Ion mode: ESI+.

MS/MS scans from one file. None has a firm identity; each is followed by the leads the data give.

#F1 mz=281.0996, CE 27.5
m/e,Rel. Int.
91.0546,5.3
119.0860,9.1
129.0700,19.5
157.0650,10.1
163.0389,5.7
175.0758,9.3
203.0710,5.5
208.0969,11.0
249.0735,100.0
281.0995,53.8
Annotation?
Losses from the precursor: CH4O to 249.0735. Fragments: 249.0735 C11H14NaO5+, 175.0758 C11H11O2+, 157.0650 C11H9O+, 129.0700 C10H9+. Likely formula C12H18O6 ([M+Na]+, ion C12H18NaO6+).

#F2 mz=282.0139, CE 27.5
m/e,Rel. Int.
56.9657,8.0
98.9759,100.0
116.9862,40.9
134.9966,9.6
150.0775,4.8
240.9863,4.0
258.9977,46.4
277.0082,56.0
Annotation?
Likely calcium adduct ion: CaC6H12NO9+.

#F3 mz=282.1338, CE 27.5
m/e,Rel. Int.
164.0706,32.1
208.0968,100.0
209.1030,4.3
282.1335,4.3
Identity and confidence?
Likely formula C14H19NO5 ([M+H]+, ion C14H20NO5+).

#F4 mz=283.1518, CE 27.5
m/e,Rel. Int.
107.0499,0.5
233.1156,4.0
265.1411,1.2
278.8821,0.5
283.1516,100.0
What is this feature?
Losses from the precursor: H2O to 265.1411. Likely formula C13H24O5 ([M+Na]+, ion C13H24NaO5+).

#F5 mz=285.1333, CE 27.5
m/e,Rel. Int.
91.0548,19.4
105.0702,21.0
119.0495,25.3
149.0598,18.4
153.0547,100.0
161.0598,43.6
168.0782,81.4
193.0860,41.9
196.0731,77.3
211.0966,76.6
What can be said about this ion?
Losses from the precursor: C6H12O6 to 105.0702. Likely formula C14H20O6 ([M+H]+, ion C14H21O6+).

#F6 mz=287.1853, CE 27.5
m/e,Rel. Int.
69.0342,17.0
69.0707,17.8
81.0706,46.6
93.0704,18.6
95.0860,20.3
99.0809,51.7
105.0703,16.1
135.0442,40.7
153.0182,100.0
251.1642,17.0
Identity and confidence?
Losses from the precursor: 2 H2O to 251.1642. Likely formula C15H26O5 ([M+H]+, ion C15H27O5+).

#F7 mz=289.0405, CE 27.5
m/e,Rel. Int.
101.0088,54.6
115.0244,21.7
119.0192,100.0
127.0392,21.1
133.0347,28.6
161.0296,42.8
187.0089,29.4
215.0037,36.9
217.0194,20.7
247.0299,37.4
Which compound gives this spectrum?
Losses from the precursor: C2H2O to 247.0299.

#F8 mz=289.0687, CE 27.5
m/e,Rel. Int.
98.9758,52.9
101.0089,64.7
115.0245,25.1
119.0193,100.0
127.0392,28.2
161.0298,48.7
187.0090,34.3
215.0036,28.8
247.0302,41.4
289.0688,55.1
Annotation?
Fragments with one fitting formula: 127.0392 C6H7O3+.

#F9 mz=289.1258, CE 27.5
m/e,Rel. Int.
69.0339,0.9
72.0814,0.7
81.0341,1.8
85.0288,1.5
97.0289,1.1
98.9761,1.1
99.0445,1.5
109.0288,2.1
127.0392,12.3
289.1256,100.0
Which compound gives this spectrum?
Fragments with one fitting formula: 109.0288 C6H5O2+, 85.0288 C4H5O2+, 81.0341 C5H5O+. Candidate ion formulas, none certain: C11H22NaO7+ 0.46.

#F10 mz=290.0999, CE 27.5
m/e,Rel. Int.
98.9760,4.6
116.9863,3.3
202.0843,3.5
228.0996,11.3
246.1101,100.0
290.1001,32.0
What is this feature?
Losses from the precursor: CO2 to 246.1101. Likely formula C13H17NO5 ([M+Na]+, ion C13H17NNaO5+).

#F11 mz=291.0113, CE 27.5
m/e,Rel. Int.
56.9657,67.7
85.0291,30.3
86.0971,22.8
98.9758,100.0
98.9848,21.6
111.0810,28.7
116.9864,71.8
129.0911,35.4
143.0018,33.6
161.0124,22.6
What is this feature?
Fragments with one fitting formula: 86.0971 C5H12N+, 85.0291 C4H5O2+.

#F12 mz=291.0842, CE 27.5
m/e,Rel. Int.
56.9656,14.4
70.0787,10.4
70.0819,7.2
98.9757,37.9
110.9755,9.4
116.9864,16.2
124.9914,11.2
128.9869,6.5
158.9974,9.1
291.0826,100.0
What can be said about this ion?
Likely calcium adduct ion: CaC7H20N2O6Na+.

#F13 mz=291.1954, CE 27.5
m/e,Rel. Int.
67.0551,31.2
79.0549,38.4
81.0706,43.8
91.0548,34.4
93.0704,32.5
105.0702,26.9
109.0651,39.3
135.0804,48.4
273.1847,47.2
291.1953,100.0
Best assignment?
Losses from the precursor: H2O to 273.1847. Fragments with one fitting formula: 135.0804 C9H11O+, 109.0651 C7H9O+, 91.0548 C7H7+.

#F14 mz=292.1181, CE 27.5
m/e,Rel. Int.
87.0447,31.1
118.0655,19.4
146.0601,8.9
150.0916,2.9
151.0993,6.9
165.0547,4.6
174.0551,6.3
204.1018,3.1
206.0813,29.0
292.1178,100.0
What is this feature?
Losses from the precursor: C6H10O4 to 146.0601. Ion formula probably C15H18NO5+. The call may need more than this one scan.

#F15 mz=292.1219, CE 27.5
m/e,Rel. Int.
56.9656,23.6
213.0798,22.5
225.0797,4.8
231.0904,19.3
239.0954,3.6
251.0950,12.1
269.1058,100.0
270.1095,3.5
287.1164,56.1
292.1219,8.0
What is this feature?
Likely metal adduct ion.
